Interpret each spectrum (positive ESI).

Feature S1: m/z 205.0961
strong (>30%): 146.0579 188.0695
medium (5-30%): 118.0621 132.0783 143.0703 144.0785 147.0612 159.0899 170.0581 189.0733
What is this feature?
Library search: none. Formula: undetermined. Mass differences fit NH3 to 188.0695, H2O + NH3 to 170.0581, CH2O2 to 159.0899. Fragments with one fitting formula: 143.0703 C7H11O3+. Observed at 1.0 min.

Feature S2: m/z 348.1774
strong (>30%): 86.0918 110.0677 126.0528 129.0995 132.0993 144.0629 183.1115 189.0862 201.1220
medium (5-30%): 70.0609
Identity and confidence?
Tentative composition C14H26N3O7+. Observed at 1.0 min.

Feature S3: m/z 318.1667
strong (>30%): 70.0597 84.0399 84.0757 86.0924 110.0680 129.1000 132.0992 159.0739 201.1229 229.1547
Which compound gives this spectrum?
Tentative composition C13H24N3O6+. Observed at 1.0 min.

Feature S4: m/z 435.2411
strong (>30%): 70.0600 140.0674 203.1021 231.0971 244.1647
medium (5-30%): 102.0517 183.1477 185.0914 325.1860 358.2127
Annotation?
Probably not a sample metabolite as such: magnesium adduct ion, MgC15H38N3O8Na+. Observed at 2.7 min.

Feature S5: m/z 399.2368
strong (>30%): 286.1516 399.2363 [C17H31N6O5+ precursor]
medium (5-30%): 115.0820 132.0986 209.0923 [C10H13N2O3+] 240.1451 [C10H18N5O2+] 251.1160 268.1400 [C11H18N5O3+] 271.1791 [C15H21N5+•] 287.1561
Which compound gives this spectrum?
Likely formula C17H30N6O5 ([M+H]+, ion C17H31N6O5+). A better scan would help confirm this. Observed at 2.8 min.

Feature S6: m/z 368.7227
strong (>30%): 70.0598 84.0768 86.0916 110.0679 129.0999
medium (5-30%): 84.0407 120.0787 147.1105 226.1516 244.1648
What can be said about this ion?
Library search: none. Formula: undetermined. Observed at 2.8 min.

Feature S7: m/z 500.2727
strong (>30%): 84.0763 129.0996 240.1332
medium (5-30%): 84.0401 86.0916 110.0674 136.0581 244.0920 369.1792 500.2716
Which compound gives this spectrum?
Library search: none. Formula: undetermined. Observed at 2.8 min.

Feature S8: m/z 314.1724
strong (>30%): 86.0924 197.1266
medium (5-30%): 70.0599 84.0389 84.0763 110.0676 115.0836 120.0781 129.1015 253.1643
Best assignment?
Tentative composition C14H24N3O5+. The call may need more than this one scan. Observed at 2.9 min.

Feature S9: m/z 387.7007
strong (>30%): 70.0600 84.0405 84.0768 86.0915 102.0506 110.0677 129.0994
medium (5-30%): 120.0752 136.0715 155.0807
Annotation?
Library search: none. Formula: undetermined. Observed at 2.9 min.

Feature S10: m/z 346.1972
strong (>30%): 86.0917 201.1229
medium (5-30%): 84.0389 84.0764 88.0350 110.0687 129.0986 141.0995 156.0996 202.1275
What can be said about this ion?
Likely formula C15H27N3O6 ([M+H]+, ion C15H28N3O6+). Observed at 2.9 min.

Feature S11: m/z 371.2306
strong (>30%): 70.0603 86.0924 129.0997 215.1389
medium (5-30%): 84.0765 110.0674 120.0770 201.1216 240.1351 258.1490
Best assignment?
Ion formula C17H31N4O5+; adduct and structure open. A better scan would help confirm this. Observed at 3.0 min.

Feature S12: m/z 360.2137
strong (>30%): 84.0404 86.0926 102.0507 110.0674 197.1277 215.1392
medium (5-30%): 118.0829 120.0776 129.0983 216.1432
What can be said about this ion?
Ion formula C16H30N3O6+; adduct and structure open. A better scan would help confirm this. Observed at 3.1 min.

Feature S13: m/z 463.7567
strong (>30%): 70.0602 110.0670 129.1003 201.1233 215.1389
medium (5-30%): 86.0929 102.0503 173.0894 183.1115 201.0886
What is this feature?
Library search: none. Formula: undetermined. Observed at 3.1 min.

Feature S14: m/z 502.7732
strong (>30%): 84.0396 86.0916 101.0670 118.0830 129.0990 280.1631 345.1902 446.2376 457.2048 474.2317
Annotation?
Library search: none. Formula: undetermined. Observed at 3.1 min.

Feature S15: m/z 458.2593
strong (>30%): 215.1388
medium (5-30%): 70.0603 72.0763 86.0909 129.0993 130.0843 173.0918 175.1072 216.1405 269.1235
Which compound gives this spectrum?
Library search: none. Formula: undetermined. Observed at 3.1 min.

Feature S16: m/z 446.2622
strong (>30%): 86.0921 132.0997 171.1112 173.1274 [C8H17N2O2+] 201.1222 [C9H17N2O3+] 219.1338 [C9H19N2O4+] 315.1681
medium (5-30%): 202.0819 [C7H12N3O4+] 228.1348 258.1447 [C11H20N3O4+]
Best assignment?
Tentative composition C19H36N5O7+. Observed at 3.1 min.

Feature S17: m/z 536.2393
strong (>30%): 104.0485 [C7H6N+] 129.0997 145.0945 173.0909 [C7H13N2O3+] 233.1120 [C9H17N2O5+] 247.0732
medium (5-30%): 86.0920 127.0834 136.0741 219.0778
Best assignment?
Tentative composition C21H38N5O9S+. Observed at 3.1 min.

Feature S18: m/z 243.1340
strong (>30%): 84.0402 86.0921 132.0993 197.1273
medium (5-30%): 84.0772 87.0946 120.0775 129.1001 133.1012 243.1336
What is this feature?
Tentative composition C11H19N2O4+. A better scan would help confirm this. Some main peaks are unassigned, so the spectrum may be mixed. Observed at 3.2 min.

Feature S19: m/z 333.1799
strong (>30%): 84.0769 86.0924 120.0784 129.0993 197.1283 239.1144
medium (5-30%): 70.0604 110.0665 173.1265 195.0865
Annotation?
Tentative composition C16H26N2NaO4+. This ion alone may not settle the call. Observed at 3.2 min.

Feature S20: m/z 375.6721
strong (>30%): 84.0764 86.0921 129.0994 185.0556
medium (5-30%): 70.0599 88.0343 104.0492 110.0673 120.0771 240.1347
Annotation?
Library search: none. Formula: undetermined. Fragments with one fitting formula: 104.0492 C7H6N+. Observed at 3.2 min.

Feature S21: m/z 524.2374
strong (>30%): 70.0605 86.0924 110.0680 129.0997 201.1232 [C9H17N2O3+]
medium (5-30%): 120.0778 136.0732 216.0637 229.1189 265.1215 [C18H17O2+]
What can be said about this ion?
Likely formula C23H33N5O9 ([M+H]+, ion C23H34N5O9+). Likely class: Polypeptides. A better scan would help confirm this. Observed at 3.2 min.
Candidates for C23H33N5O9 [M+H]+, with the chance of each: CC(C)CC(N)C(=O)NC(CC(=O)O)C(=O)NC(CC(N)=O)C(=O)NC(Cc1ccc(O)cc1)C(=O)O 0.10 | CCC(C)C(NC(=O)C(N)CC(=O)O)C(=O)NC(CC(N)=O)C(=O)NC(Cc1ccc(O)cc1)C(=O)O (in silico) 0.03 | other 0.87

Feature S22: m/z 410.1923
strong (>30%): 86.0918 201.1231 [C9H17N2O3+]
medium (5-30%): 84.0406 110.0677 120.0789 129.0998 136.0733 156.1011 [C8H14NO2+] 182.0801 [C9H12NO3+] 386.1811
What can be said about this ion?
Tentative composition C19H28N3O7+. A better scan would help confirm this. Observed at 3.3 min.
Candidates for C19H27N3O7 [M+H]+, with the chance of each: Asp-Leu-Tyr, CC(C)CC(NC(=O)C(N)CC(=O)O)C(=O)NC(Cc1ccc(O)cc1)C(=O)O 0.11 | Leu-Asp-Tyr, CC(C)CC(N)C(=O)NC(CC(=O)O)C(=O)NC(Cc1ccc(O)cc1)C(=O)O 0.09 | Asp-Ile-Tyr, CCC(C)C(NC(=O)C(N)CC(=O)O)C(=O)NC(Cc1ccc(O)cc1)C(=O)O 0.05 | other 0.75

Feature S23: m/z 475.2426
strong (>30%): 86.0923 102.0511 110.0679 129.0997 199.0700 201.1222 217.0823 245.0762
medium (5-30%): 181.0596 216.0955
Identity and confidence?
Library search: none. Formula: undetermined. Observed at 3.3 min.

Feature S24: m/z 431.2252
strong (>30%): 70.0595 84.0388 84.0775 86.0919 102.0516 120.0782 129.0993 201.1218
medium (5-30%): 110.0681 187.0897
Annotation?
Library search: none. Formula: undetermined. Observed at 3.3 min.

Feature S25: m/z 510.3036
strong (>30%): 110.0679 136.0719 223.1549 [C11H19N4O+] 251.1502 [C12H19N4O2+]
medium (5-30%): 86.0910 120.0771 178.1334 [C10H16N3+] 243.1372 [C16H19O2+] 361.1986 510.3078 [C23H40N7O6+ precursor]
What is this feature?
Likely formula C23H39N7O6 ([M+H]+, ion C23H40N7O6+). Observed at 3.4 min.

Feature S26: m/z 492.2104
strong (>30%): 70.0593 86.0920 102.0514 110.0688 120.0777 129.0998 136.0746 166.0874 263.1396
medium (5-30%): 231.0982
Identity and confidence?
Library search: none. Formula: undetermined. Observed at 3.4 min.

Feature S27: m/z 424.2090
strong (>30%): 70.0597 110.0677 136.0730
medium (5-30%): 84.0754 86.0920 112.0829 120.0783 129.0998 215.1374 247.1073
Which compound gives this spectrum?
Tentative composition C20H30N3O7+. Observed at 3.4 min.

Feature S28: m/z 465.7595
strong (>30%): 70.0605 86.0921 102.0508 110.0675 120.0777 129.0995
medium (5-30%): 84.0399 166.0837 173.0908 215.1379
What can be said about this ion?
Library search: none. Formula: undetermined. Fragments with one fitting formula: 173.0908 C7H13N2O3+. Observed at 3.4 min.

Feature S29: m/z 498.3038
strong (>30%): 86.0919 136.0733 268.1398 [C11H18N5O3+] 399.2368 498.3032 [C22H40N7O6+ precursor]
medium (5-30%): 70.0597 110.0677 129.0998 240.1460 [C12H20N2O3+•] 251.1141
Best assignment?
Likely formula C22H39N7O6 ([M+H]+, ion C22H40N7O6+). Observed at 3.4 min.
Candidates for C22H39N7O6 [M+H]+, with the chance of each: CC(C)CC(NC(=O)C(CCCNC(=N)N)NC(=O)C1CCC(=O)N1)C(=O)NC(C(=O)O)C(C)C (in silico) 0.12 | CCC(C)C(NC(=O)C(CCCNC(=N)N)NC(=O)C1CCC(=O)N1)C(=O)NC(C(=O)O)C(C)C (in silico) 0.05 | other 0.83

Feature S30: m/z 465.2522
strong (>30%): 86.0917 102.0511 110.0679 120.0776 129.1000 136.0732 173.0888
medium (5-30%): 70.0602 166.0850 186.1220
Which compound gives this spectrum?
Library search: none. Formula: undetermined. Observed at 3.4 min.

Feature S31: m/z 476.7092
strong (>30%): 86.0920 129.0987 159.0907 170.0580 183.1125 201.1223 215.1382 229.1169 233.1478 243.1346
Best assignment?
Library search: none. Formula: undetermined. Fragments with one fitting formula: 159.0907 C10H11N2+. Possible markers: 159.0907 (tryptophan immonium). Observed at 3.4 min.

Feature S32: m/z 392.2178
strong (>30%): 70.0602 120.0781 127.0839 136.0729 229.1541 [C11H21N2O3+]
medium (5-30%): 86.0914 116.0683 129.0991 132.0985 175.0878
What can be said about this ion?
[M+H]+ of C20H29N3O5; a weak lead is Tyr-Pro-Ile, CCC(C)C(NC(=O)C1CCCN1C(=O)C(N)Cc1ccc(O)cc1)C(=O)O or something close to it. Observed at 3.5 min.
Candidates for C20H29N3O5 [M+H]+, with the chance of each: Tyr-Pro-Ile, CCC(C)C(NC(=O)C1CCCN1C(=O)C(N)Cc1ccc(O)cc1)C(=O)O 0.10 | Tyr-Pro-Leu, CC(C)CC(NC(=O)C1CCCN1C(=O)C(N)Cc1ccc(O)cc1)C(=O)O 0.09 | other 0.81

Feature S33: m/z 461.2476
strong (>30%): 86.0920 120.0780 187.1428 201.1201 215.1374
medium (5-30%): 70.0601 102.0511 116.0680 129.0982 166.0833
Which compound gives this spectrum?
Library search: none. Formula: undetermined. Observed at 3.5 min.

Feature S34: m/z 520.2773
strong (>30%): 86.0919 143.1147 171.1116 [C8H15N2O2+] 279.1334 [C14H19N2O4+]
medium (5-30%): 70.0604 110.0674 120.0781 136.0720 203.1026 [C8H15N2O4+] 280.1385
Annotation?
Likely formula C25H37N5O7 ([M+H]+, ion C25H38N5O7+). Observed at 3.5 min.

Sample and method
Sample origin: Homo sapiens
MS platform: maXis
Material: sputum
Method: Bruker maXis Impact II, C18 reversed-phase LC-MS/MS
Clinical group: cystic fibrosis
Extract: ethyl acetate and methanol
Title: Longitudinal CF Sputum Samples
MassIVE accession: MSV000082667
